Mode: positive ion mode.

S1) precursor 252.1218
95.0844 / 100 = C7H11+ (loss of C6H7NO4)
96.0935 / 18
97.0615 / 63
97.0996 / 92 = C7H13+ (loss of C6H5NO4)
99.9710 / 19
107.0855 / 61 = C8H11+ (loss of C5H7NO4)
109.1022 / 40 = C8H13+ (loss of C5H5NO4)
111.0793 / 31 = C7H11O+ (loss of C6H7NO3)
111.1183 / 20
115.9625 / 20
116.1050 / 24 = C6H14NO+ (loss of C7H4O3)
117.9589 / 28
119.9549 / 25
121.1001 / 84 = C9H13+ (loss of C4H5NO4)
123.1170 / 25 = C9H15+ (loss of C4H3NO4)
125.0951 / 22 = C8H13O+ (loss of C5H5NO3)
138.0569 / 18
149.1310 / 36 = C11H17+ (loss of C2HNO4)
168.9513 / 18
175.0350 / 30
191.0902 / 20
202.0760 / 21
Identity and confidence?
Ion formula probably C13H18NO4+. It comes off at 753 s.

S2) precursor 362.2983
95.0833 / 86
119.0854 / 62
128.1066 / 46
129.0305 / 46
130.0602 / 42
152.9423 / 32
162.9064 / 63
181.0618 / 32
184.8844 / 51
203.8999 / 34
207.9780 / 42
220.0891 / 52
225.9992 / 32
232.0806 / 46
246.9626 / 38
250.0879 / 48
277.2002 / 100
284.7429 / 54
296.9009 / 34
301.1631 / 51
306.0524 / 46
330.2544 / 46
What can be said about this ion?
Composition C21H41NNaO2+; not identified further. Another ion of the same compound would help confirm this. It comes off at 756 s.

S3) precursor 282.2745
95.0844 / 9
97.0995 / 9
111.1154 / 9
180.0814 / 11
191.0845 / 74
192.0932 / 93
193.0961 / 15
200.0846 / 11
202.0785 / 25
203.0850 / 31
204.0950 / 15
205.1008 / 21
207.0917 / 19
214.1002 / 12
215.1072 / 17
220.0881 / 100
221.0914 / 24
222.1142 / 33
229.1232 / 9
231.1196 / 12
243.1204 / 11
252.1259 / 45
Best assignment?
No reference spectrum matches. No confident formula. Fragments with one fitting formula: 111.1154 C8H15+, 97.0995 C7H13+. It comes off at 758 s.

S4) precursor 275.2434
95.0592 / 100 = C5H7N2+ (loss of C13H24)
95.0861 / 3
96.0635 / 6
106.0644 / 3
107.0590 / 36 = C6H7N2+ (loss of C12H24)
108.0673 / 15
109.0762 / 3
119.0592 / 3
121.0755 / 24 = C7H9N2+ (loss of C11H22)
122.0791 / 4
134.0825 / 3
135.0912 / 21 = C8H11N2+ (loss of C10H20)
136.0983 / 9
149.1056 / 13 = C9H13N2+ (loss of C9H18)
163.1234 / 9 = C10H15N2+ (loss of C8H16)
167.0730 / 7
177.1379 / 7 = C11H17N2+ (loss of C7H14)
180.0814 / 14
181.0850 / 3
205.1691 / 7 = C13H21N2+ (loss of C5H10)
219.1865 / 3
233.2002 / 5 = C15H25N2+ (loss of C3H6)
Which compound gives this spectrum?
Ion formula probably C18H31N2+. A better scan would help confirm this. It comes off at 784 s.

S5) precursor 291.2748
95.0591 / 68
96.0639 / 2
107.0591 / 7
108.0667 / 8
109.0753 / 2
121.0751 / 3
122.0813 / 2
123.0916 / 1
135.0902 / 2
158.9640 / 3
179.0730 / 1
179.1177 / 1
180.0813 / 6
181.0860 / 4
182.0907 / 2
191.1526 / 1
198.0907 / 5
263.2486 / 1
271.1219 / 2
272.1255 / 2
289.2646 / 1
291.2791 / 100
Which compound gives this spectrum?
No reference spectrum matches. Candidate ion formulas, none certain: C19H35N2+, score 0.11. It comes off at 877 s.

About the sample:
Source: Photorhabdus or Xenorhabdus
Instrument: impact
Preparation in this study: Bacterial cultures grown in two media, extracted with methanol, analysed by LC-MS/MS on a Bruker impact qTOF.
Extract: methanol
Method: Bruker impact qTOF LC-MS/MS
Material: bacterial culture extract
Study: PhotoXeno Thai screen
Keywords: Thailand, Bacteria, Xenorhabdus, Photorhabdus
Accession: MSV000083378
